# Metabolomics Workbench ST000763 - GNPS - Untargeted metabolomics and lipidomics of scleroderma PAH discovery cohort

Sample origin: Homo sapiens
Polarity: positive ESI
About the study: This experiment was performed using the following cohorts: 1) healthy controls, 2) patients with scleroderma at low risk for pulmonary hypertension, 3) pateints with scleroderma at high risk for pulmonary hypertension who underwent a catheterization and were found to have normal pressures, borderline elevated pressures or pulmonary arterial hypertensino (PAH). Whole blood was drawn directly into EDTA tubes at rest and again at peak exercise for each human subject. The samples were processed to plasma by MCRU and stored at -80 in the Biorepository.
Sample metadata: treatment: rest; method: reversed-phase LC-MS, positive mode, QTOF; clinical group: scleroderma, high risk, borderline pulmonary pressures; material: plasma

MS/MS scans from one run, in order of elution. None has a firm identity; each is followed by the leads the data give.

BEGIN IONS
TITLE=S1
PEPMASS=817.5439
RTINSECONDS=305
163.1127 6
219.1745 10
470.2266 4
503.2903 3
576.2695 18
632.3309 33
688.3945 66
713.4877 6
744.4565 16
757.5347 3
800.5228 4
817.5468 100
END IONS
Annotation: Ion formula probably C48H73N4O7+. This scan alone may not settle the call. Estimated probability 0.66.
Fragment ions: m/z 163.1127 C11H15O+; m/z 219.1745 C15H23O+; m/z 470.2266 C25H32N3O6+; m/z 503.2903 C31H39N2O4+; m/z 576.2695 C32H38N3O7+; m/z 632.3309 C36H46N3O7+; m/z 688.3945 C40H54N3O7+; m/z 744.4565 C44H62N3O7+ (C4H11N lost); m/z 800.5228 C48H70N3O7+ (NH3 lost); m/z 817.5468 precursor

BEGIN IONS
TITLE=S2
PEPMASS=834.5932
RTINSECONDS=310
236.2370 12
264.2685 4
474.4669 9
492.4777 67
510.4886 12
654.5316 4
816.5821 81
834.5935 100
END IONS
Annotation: Tentatively the lipid Hex2Cer 32:1;O2 (C44H83NO13, [M+H]+). Estimated probability 0.57.
Fragment ions: m/z 236.2370 C16H30N+; m/z 264.2685 C18H34N+; m/z 474.4669 C32H60NO+; m/z 492.4777 C32H62NO2+; m/z 510.4886 C32H64NO3+; m/z 654.5316 C38H72NO7+; m/z 816.5821 C44H82NO12+ (H2O lost); m/z 834.5935 precursor

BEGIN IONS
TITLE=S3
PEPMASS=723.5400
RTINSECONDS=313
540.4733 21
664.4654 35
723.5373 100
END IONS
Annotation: Tentatively the lipid SM 34:2;O2 (C39H77N2O6P, [M+Na]+). Estimated probability 0.55.
Fragment ions: m/z 664.4654 C36H68NNaO6P+ (C3H9N lost); m/z 723.5373 precursor

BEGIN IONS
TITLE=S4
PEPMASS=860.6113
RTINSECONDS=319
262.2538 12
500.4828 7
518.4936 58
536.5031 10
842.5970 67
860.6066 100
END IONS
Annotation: Tentatively the lipid Hex2Cer 34:2;O2 (C46H85NO13, [M+H]+). Estimated probability 0.82.
Fragment ions: m/z 262.2538 C18H32N+; m/z 500.4828 C34H62NO+; m/z 518.4936 C34H64NO2+; m/z 536.5031 C34H66NO3+; m/z 842.5970 C46H84NO12+ (H2O lost); m/z 860.6066 precursor

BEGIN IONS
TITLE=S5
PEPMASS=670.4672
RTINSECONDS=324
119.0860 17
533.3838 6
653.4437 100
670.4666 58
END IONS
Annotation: Likely formula C40H60O7 ([M+NH4]+, ion C40H64NO7+). Estimated probability 0.79.
Ranked candidates for C40H60O7 [M+NH4]+: CCCCCCCCCCCCCCCCCC(=O)OCC(O)C1OC(c2ccc(C)cc2)OC2COC(c3ccc(C)cc3)OC21, p=0.30; CCCCCCCCCCCCCCCCCC(=O)OCC(O)C1OC(c2ccc(C)c(C)c2)OC2COC(c3ccccc3)OC21 (in silico), p=0.03; CCCCCCCCCCCCCCCC(=O)OCC(O)C1OC(c2ccc(CC)cc2)OC2COC(c3ccc(CC)cc3)OC21 (in silico), p=0.03; something else, p=0.64
Fragment ions: m/z 119.0860 C9H11+; m/z 533.3838 C32H53O6+; m/z 653.4437 C40H61O7+ (NH3 lost); m/z 670.4666 precursor

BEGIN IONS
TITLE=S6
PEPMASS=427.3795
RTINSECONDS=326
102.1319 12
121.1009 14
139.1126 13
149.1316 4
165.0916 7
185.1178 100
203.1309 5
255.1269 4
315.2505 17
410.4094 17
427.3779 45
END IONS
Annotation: Likely formula C26H50O4 ([M+H]+, ion C26H51O4+). Likely class: Fatty Acyls. This scan alone may not settle the call. Estimated probability 0.93.
Ranked candidates for C26H50O4 [M+H]+: Dioctyl sebacate, CCCCCCCCOC(=O)CCCCCCCCC(=O)OCCCCCCCC, p=0.30; bis (2ethylhexyl) sebacate, CCCCC(CC)COC(=O)CCCCCCCCC(=O)OCC(CC)CCCC, p=0.07; 10-O-(2-ethylhexyl) 1-O-octyl decanedioate, CCCCCCCCOC(=O)CCCCCCCCC(=O)OCC(CC)CCCC, p=0.05; bis(6-methylheptyl) decanedioate, CC(C)CCCCCOC(=O)CCCCCCCCC(=O)OCCCCCC(C)C, p=0.03; something else, p=0.55
Fragment ions: m/z 121.1009 C9H13+; m/z 139.1126 C9H15O+; m/z 149.1316 C11H17+; m/z 165.0916 C10H13O2+; m/z 185.1178 C10H17O3+; m/z 427.3779 precursor

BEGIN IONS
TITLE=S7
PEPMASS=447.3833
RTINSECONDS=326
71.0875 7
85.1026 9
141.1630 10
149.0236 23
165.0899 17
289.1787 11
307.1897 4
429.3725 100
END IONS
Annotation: [M+H]+ of C29H50O3; a weak lead is Tocopherylquinone, CC1=C(C)C(=O)C(CCC(C)(O)CCCC(C)CCCC(C)CCCC(C)C)=C(C)C1=O or something close to it. Likely class: Prenol lipids. Estimated probability 0.57.
Ranked candidates for C29H50O3 [M+H]+: Tocopherylquinone, CC1=C(C)C(=O)C(CCC(C)(O)CCCC(C)CCCC(C)CCCC(C)C)=C(C)C1=O, p=0.57; Cc1c(O)c(C)c2c(c1CO)OC(C)(CCCC(C)CCCC(C)CCCC(C)C)CC2, p=0.08; Cc1c(C)c2c(c(C)c1O)CCC(C)(CCCC(C)CCCC(C)CCCC(C)(C)O)O2, p=0.07; 13-hydroxy-alpha-tocopherol, Cc1c(C)c2c(c(C)c1O)CCC(C)(CCCC(C)CCCC(C)CCCC(C)CO)O2, p=0.03; something else, p=0.25
Fragment ions: m/z 141.1630 C10H21+; m/z 429.3725 C29H49O2+ (H2O lost)

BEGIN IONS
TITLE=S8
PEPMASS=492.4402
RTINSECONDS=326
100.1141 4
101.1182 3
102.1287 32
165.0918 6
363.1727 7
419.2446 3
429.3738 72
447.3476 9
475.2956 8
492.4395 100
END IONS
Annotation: Ion formula probably C31H58NO3+. This scan alone may not settle the call. Estimated probability 0.77.
Fragment ions: m/z 165.0918 C10H13O2+; m/z 429.3738 C29H49O2+ (C2H9NO lost); m/z 492.4395 precursor

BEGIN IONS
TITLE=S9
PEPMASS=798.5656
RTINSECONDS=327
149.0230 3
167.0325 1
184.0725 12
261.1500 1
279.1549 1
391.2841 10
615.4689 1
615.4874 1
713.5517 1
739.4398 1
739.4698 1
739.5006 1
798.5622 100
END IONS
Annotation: Likely the lipid PC 36:4;O (C44H80NO9P, [M+H]+). Estimated probability 0.74.
Fragment ions: m/z 149.0230 C8H5O3+; m/z 184.0725 C5H15NO4P+; m/z 261.1500 C16H21O3+; m/z 391.2841 C24H39O4+; m/z 798.5622 precursor

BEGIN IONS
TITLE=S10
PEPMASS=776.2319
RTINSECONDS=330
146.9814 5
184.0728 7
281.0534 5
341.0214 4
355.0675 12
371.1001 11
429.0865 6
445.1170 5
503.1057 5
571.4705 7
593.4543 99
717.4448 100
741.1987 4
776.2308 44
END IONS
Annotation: Reads as siloxane background ion. This scan alone may not settle the call. Estimated probability 0.93.

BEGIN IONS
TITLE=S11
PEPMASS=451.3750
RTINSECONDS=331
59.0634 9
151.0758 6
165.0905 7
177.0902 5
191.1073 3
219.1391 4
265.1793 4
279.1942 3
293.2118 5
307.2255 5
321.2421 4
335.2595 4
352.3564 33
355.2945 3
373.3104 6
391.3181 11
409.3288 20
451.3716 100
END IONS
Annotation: Losses from the precursor: C3H6 to 409.3288.

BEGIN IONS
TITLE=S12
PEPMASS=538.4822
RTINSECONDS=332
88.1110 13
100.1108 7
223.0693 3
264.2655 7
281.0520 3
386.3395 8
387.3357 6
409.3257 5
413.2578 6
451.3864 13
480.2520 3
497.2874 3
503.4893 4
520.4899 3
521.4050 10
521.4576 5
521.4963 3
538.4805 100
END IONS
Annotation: Ion formula probably C33H64NO4+.

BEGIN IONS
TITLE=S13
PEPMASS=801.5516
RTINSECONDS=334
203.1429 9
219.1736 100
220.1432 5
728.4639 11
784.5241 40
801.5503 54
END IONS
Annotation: Tentatively Irganox 3114, CC(C)(C)c1cc(Cn2c(=O)n(Cc3cc(C(C)(C)C)c(O)c(C(C)(C)C)c3)c(=O)n(Cc3cc(C(C)(C)C)c(O)c(C(C)(C)C)c3)c2=O)cc(C(C)(C)C)c1O (C48H69N3O6, [M+NH4]+). Likely class: Benzene and substituted derivatives. Estimated probability 0.66.
Ranked candidates for C48H69N3O6 [M+NH4]+: Irganox 3114, CC(C)(C)c1cc(Cn2c(=O)n(Cc3cc(C(C)(C)C)c(O)c(C(C)(C)C)c3)c(=O)n(Cc3cc(C(C)(C)C)c(O)c(C(C)(C)C)c3)c2=O)cc(C(C)(C)C)c1O, p=0.66; something else, p=0.34
Fragment ions: m/z 203.1429 C14H19O+; m/z 219.1736 C15H23O+; m/z 220.1432 C12H18N3O+; m/z 728.4639 C44H62N3O6+ (C4H11N lost); m/z 784.5241 C48H70N3O6+ (NH3 lost); m/z 801.5503 precursor

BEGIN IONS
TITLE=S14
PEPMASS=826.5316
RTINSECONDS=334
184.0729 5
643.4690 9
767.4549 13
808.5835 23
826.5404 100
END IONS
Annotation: The ion is C46H78NNaO8P+.

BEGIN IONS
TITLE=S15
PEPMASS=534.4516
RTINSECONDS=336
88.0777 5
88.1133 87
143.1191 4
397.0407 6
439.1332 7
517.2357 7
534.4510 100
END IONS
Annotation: Ion formula probably C33H60NO4+. This scan alone may not settle the call.
